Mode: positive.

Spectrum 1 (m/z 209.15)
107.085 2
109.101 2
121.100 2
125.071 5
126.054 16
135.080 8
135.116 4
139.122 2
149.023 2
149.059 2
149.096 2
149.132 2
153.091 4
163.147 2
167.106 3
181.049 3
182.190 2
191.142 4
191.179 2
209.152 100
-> By mass alone: 149.096 C10H13O+, 139.122 C8H15N2+, 135.116 C10H15+, 135.080 C9H11O+. RT 439 s.

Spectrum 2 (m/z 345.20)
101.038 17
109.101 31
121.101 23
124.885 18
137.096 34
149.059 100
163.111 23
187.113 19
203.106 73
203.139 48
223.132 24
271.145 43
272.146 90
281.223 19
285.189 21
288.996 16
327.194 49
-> By mass alone: 137.096 C9H13O+, 121.101 C9H13+, 109.101 C8H13+, 101.038 C8H5+. RT 445 s.

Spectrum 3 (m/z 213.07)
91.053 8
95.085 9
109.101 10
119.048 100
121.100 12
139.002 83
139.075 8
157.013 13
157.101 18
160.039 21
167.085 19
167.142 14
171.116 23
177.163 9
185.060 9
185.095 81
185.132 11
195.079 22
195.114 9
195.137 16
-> By mass alone: 121.100 C9H13+, 109.101 C8H13+, 95.085 C7H11+, 91.053 C7H7+. RT 447 s.

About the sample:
Organism or sample type: Homo sapiens
MS platform: LTQ Orbitrap Velos
Method: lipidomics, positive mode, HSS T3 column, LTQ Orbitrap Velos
Treatment: mock infection
Extract: MPLEx chloroform phase (lipids)
Material: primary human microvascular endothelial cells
Time: 0 h
Project: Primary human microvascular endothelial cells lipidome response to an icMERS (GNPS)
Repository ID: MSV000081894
